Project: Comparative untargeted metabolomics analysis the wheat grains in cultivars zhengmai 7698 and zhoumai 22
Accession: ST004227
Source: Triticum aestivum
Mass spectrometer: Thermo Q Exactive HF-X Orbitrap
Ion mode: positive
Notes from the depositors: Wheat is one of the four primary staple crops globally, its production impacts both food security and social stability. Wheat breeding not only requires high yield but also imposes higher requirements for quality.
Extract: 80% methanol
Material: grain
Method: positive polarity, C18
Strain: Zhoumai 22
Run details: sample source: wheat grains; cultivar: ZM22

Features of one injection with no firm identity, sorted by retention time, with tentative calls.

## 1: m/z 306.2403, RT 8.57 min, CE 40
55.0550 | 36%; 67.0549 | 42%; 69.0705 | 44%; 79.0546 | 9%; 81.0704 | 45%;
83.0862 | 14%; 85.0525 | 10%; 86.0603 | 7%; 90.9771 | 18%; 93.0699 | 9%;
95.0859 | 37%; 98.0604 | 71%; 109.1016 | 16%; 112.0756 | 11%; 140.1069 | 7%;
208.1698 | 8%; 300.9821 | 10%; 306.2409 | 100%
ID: Fragments with one fitting formula: 109.1016 C8H13+, 98.0604 C5H8NO+, 95.0859 C7H11+, 93.0699 C7H9+, 86.0603 C4H8NO+, 83.0862 C6H11+, 81.0704 C6H9+, 79.0546 C6H7+, 69.0705 C5H9+, 67.0549 C5H7+, 55.0550 C4H7+. The spectrum may be mixed.

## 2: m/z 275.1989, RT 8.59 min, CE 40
79.0546 | 44% "C6H7+"; 81.0705 | 76% "C6H9+"; 90.9769 | 100%; 91.0548 | 59% "C7H7+"; 93.0702 | 91% "C7H9+";
105.0702 | 61% "C8H9+"; 107.0855 | 41% "C8H11+"; 119.0858 | 72% "C9H11+"; 121.1013 | 53% "C9H13+"; 133.1020 | 64% "C10H13+";
135.1166 | 89% "C10H15+"; 145.1012 | 45% "C11H13+"; 149.1329 | 50% "C11H17+"; 159.1173 | 59% "C12H15+"; 175.1475 | 37%;
241.1954 | 47%; 243.1111 | 48%; 259.2070 | 86%
ID: Composition C18H27O2+; not identified further. (p = 1.00) The spectrum may be mixed.

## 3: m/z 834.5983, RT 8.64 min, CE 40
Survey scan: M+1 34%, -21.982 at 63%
67.0549 | 30% "C5H7+"; 69.0706 | 17% "C5H9+"; 71.0734 | 7%; 79.0548 | 10% "C6H7+"; 81.0704 | 25% "C6H9+";
86.0970 | 63% "C5H12N+"; 93.0702 | 14% "C7H9+"; 95.0860 | 16% "C7H11+"; 105.0234 | 8%; 146.9817 | 100% "C2H5NaO4P+";
283.0186 | 11%; 300.9636 | 28%; 431.1890 | 7%; 494.1064 | 9%; 651.5327 | 56%;
723.0458 | 7%; 775.5271 | 70% "C43H77NaO8P+ (loss of C3H9N)"; 834.5999 | 79% "precursor"
ID: Ion C46H86NNaO8P+, likely [M+Na]+ of C46H86NO8P; structure open. (p = 0.79)

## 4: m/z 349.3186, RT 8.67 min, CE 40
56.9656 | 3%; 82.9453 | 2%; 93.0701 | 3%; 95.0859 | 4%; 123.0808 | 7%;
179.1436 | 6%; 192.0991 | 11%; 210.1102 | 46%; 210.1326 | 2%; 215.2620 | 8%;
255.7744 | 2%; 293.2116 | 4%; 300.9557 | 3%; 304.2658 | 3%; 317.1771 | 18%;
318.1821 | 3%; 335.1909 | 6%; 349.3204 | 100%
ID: Composition C20H42N2NaO+; not identified further. Another ion of the same compound would help confirm this. The spectrum may be mixed.

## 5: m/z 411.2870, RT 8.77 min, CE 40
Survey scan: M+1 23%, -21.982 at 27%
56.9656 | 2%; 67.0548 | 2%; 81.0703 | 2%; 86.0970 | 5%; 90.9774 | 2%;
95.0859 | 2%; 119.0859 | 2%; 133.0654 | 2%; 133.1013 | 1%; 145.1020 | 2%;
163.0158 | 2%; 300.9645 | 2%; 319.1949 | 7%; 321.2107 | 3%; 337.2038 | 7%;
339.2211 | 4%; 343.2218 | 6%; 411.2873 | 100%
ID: Fragments with one fitting formula: 145.1020 C11H13+, 133.1013 C10H13+, 119.0859 C9H11+, 95.0859 C7H11+, 86.0970 C5H12N+, 81.0703 C6H9+, 67.0548 C5H7+.

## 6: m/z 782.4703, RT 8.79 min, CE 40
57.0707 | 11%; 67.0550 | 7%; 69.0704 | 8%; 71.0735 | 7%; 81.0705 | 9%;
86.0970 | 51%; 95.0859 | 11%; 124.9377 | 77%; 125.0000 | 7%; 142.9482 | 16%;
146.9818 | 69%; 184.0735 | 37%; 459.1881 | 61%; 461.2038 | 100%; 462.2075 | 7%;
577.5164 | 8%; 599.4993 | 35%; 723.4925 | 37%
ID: Fragments with one fitting formula: 95.0859 C7H11+, 86.0970 C5H12N+, 81.0705 C6H9+, 69.0704 C5H9+, 67.0550 C5H7+. The spectrum may be mixed.

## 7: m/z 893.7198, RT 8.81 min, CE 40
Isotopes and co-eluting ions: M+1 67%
67.0550 | 8% "C5H7+"; 69.0706 | 4% "C5H9+"; 79.0550 | 2% "C6H7+"; 81.0705 | 9% "C6H9+"; 83.0863 | 2% "C6H11+";
91.0549 | 2% "C7H7+"; 93.0705 | 2% "C7H9+"; 95.0860 | 7% "C7H11+"; 97.1014 | 2% "C7H13+"; 107.0856 | 2% "C8H11+";
109.1016 | 3% "C8H13+"; 121.1012 | 2% "C9H13+"; 214.0549 | 6%; 295.2253 | 2% "C16H32NaO3+"; 300.9760 | 1%;
613.4807 | 6% "C37H66NaO5+"; 621.4862 | 3% "C39H66NaO4+"; 893.7202 | 100% "precursor"
ID: Ion formula probably C55H98NaO7+.

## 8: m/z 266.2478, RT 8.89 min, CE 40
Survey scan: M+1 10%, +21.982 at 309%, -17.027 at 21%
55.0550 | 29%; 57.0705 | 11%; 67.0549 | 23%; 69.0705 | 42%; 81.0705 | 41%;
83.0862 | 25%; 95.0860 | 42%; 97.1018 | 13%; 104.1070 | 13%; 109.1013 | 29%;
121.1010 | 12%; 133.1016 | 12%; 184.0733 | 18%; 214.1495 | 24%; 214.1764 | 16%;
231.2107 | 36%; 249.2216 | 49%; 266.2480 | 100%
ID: Neutral losses: NH3 to 249.2216, H2O + NH3 to 231.2107. Ranked ion formulas (unconfirmed): C17H32NO+ (score 0.93, explains 79%). Top candidate: [M+H]+ of C17H31NO. Assuming C17H32NO+: assigned ions: 249.2216 C17H29O+, 231.2107 C17H27+, 133.1016 C10H13+, 121.1010 C9H13+, 109.1013 C8H13+, 104.1070 C5H14NO+, 97.1018 C7H13+, 95.0860 C7H11+, 83.0862 C6H11+, 81.0705 C6H9+, 69.0705 C5H9+, 67.0549 C5H7+, 57.0705 C4H9+, 55.0550 C4H7+.

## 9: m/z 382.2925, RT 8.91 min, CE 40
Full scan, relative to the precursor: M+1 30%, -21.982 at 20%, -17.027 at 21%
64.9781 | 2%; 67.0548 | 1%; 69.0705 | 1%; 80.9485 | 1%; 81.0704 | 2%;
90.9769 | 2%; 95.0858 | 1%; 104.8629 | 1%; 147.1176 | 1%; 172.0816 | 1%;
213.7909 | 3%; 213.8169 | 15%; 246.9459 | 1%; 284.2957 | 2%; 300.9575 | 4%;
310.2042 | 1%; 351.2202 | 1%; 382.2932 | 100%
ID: Fragments with one fitting formula: 147.1176 C11H15+, 95.0858 C7H11+, 81.0704 C6H9+, 69.0705 C5H9+, 67.0548 C5H7+.

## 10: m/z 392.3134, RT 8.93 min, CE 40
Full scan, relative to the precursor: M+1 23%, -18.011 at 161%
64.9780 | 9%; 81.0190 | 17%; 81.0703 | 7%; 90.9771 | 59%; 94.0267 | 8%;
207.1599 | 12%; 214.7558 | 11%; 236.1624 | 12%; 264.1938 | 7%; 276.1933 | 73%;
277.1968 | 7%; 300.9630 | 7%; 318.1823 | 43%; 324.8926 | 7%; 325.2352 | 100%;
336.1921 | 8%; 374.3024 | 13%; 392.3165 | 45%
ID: Fragments with one fitting formula: 81.0703 C6H9+.

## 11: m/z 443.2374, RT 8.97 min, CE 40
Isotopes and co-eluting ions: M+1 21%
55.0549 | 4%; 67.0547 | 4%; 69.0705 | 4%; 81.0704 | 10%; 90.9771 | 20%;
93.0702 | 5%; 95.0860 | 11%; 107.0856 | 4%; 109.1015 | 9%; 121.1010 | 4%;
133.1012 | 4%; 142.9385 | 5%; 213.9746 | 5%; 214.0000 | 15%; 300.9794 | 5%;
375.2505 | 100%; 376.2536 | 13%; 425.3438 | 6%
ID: Fragments with one fitting formula: 109.1015 C8H13+, 95.0860 C7H11+, 93.0702 C7H9+, 81.0704 C6H9+.

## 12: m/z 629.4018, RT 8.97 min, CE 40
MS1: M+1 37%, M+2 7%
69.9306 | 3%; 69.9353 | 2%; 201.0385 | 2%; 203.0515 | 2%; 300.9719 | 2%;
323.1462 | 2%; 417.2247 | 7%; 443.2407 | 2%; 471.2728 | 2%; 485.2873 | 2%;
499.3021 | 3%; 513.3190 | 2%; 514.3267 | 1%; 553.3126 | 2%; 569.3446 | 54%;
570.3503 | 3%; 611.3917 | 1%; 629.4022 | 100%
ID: Ranked ion formulas (unconfirmed): C32H57N2O10+ (score 0.51, explains 76%). Top candidate: [M+H]+ of C32H56N2O10. Assuming C32H57N2O10+: peaks explained: 569.3446 C29H49N2O9+, 499.3021 C25H43N2O8+, 417.2247 C19H33N2O8+.

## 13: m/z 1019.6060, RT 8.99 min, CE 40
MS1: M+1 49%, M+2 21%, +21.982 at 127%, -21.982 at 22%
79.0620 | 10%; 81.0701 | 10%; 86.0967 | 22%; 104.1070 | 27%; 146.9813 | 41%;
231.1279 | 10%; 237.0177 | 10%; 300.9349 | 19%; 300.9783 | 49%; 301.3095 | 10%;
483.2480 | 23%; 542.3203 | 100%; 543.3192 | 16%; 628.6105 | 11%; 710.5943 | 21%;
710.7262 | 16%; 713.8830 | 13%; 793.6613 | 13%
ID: Fragments with one fitting formula: 104.1070 C5H14NO+, 86.0967 C5H12N+, 81.0701 C6H9+.

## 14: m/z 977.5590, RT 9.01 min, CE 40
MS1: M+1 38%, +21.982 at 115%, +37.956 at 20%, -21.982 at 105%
119.0204 | 12%; 292.9704 | 15%; 300.9689 | 100%; 348.9916 | 15%; 457.2327 | 19%;
463.7333 | 13%; 500.2761 | 65% "C23H44NNaO7P+"; 709.4320 | 24%; 709.5654 | 28%; 792.3021 | 14%
ID: Likely the lipid LPE 18:2 (C23H44NO7P, [2M+Na]+). Another ion of the same compound would help confirm this. (p = 0.73)

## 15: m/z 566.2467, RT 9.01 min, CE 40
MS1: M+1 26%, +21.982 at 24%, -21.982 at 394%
90.9771 | 6%; 104.1076 | 2%; 124.9377 | 39%; 142.9483 | 10%; 146.9819 | 2%;
158.9640 | 4%; 198.9759 | 2%; 226.9516 | 7%; 282.2790 | 4%; 300.9611 | 2%;
310.3092 | 4%; 362.9265 | 2%; 461.2039 | 100%; 462.2061 | 5%; 479.2145 | 68% "C28H29F2N2O3+ (loss of H6FNO3)";
480.2178 | 4%; 507.2463 | 3%; 566.2457 | 30% "precursor"
ID: Ion formula probably C28H35F3N3O6+. This spectrum alone may not be enough to confirm it. (p = 0.77)

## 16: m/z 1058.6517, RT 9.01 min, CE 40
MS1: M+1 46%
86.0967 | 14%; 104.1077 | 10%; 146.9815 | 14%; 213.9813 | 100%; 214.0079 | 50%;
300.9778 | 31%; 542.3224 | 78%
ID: Fragments with one fitting formula: 104.1077 C5H14NO+, 86.0967 C5H12N+.

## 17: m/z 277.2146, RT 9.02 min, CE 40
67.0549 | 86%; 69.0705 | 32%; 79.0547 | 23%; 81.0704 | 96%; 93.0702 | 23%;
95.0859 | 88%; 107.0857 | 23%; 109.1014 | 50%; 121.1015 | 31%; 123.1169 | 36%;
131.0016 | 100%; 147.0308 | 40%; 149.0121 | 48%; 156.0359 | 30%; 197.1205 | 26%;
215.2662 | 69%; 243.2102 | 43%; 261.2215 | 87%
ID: Fragments with one fitting formula: 123.1169 C9H15+, 121.1015 C9H13+, 109.1014 C8H13+, 107.0857 C8H11+, 95.0859 C7H11+, 93.0702 C7H9+, 81.0704 C6H9+, 69.0705 C5H9+, 67.0549 C5H7+. The spectrum may be mixed.

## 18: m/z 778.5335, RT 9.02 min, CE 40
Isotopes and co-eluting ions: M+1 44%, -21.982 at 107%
57.0705 | 10% "C4H9+"; 67.0549 | 15% "C5H7+"; 71.0736 | 15%; 71.0859 | 10% "C5H11+"; 79.0546 | 12% "C6H7+";
81.0705 | 16% "C6H9+"; 86.0969 | 70% "C5H12N+"; 93.0705 | 16% "C7H9+"; 95.0859 | 17% "C7H11+"; 146.9817 | 100% "C2H5NaO4P+";
184.0741 | 13%; 215.8541 | 18%; 215.8807 | 10%; 300.9723 | 7%; 573.4877 | 8%;
595.4695 | 57%; 719.4620 | 58% "C39H69NaO8P+ (loss of C3H9N)"; 778.5356 | 56% "precursor"
ID: Ion C42H78NNaO8P+, likely [M+Na]+ of C42H78NO8P; structure open. Likely class: Glycerophospholipids. (p = 0.84)

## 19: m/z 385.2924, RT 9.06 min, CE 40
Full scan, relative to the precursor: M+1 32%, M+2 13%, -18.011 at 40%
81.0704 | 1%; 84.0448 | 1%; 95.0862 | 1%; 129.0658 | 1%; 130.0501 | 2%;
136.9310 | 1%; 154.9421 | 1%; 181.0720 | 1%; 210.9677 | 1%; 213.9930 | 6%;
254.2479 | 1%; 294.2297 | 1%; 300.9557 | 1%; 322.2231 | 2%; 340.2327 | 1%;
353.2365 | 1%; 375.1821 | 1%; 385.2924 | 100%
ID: Neutral losses: C3H9NO2 to 294.2297. Fragments with one fitting formula: 130.0501 C5H8NO3+, 129.0658 C5H9N2O2+, 95.0862 C7H11+, 84.0448 C4H6NO+, 81.0704 C6H9+.

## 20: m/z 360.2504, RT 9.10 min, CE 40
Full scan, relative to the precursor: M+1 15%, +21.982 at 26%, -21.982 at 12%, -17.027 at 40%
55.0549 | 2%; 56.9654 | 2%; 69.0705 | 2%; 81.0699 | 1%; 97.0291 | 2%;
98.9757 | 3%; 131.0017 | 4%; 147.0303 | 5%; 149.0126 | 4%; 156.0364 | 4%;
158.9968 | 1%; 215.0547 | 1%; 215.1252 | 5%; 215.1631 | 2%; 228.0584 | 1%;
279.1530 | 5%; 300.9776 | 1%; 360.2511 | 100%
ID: Ion formula probably C20H35NNaO3+. Another ion of the same compound would help confirm this.

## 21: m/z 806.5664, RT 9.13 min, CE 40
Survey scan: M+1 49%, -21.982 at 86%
67.0550 | 24% "C5H7+"; 69.0705 | 13% "C5H9+"; 71.0737 | 13%; 79.0546 | 9% "C6H7+"; 81.0704 | 27% "C6H9+";
83.0860 | 9% "C6H11+"; 86.0969 | 60% "C5H12N+"; 93.0704 | 9% "C7H9+"; 95.0860 | 20% "C7H11+"; 109.1017 | 8% "C8H13+";
121.1014 | 6% "C9H13+"; 146.9817 | 100% "C2H5NaO4P+"; 213.7785 | 21%; 213.8036 | 8%; 601.5229 | 7%;
623.5002 | 59%; 747.4924 | 54%; 806.5671 | 59% "precursor"
ID: Ion formula probably C44H82NNaO8P+. Likely class: Glycerophospholipids. (p = 0.88)

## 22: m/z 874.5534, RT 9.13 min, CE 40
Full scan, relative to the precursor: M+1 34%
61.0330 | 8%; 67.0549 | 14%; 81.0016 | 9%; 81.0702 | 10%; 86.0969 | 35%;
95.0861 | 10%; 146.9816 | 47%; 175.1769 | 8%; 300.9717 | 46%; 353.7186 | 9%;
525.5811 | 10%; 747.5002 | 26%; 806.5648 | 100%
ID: Fragments with one fitting formula: 95.0861 C7H11+, 86.0969 C5H12N+, 81.0702 C6H9+, 67.0549 C5H7+.

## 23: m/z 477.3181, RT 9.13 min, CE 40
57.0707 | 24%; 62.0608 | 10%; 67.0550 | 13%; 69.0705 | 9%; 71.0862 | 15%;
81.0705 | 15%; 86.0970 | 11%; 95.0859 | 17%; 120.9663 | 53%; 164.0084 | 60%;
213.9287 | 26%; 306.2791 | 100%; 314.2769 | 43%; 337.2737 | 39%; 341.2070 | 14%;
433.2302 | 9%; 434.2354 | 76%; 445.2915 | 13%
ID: Fragments with one fitting formula: 95.0859 C7H11+, 86.0970 C5H12N+, 81.0705 C6H9+, 71.0862 C5H11+, 69.0705 C5H9+, 67.0550 C5H7+, 62.0608 C2H8NO+, 57.0707 C4H9+. The spectrum may be mixed.

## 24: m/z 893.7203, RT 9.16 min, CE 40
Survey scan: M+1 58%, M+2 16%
67.0550 | 8% "C5H7+"; 69.0707 | 3% "C5H9+"; 79.0546 | 3% "C6H7+"; 81.0705 | 9% "C6H9+"; 83.0861 | 3% "C6H11+";
91.0546 | 2% "C7H7+"; 93.0705 | 3% "C7H9+"; 95.0861 | 6% "C7H11+"; 97.1015 | 2% "C7H13+"; 107.0856 | 2% "C8H11+";
109.1016 | 3% "C8H13+"; 121.1014 | 2% "C9H13+"; 123.1168 | 2% "C9H15+"; 295.2242 | 2% "C16H32NaO3+"; 300.9811 | 2%;
613.4800 | 5% "C37H66NaO5+"; 621.4835 | 3%; 893.7201 | 100% "precursor"
ID: Ion formula probably C55H98NaO7+.

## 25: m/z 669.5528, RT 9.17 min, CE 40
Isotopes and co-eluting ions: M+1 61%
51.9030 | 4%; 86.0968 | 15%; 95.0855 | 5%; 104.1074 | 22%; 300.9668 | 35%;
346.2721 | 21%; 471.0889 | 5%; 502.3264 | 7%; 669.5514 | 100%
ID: Fragments with one fitting formula: 104.1074 C5H14NO+, 95.0855 C7H11+, 86.0968 C5H12N+.
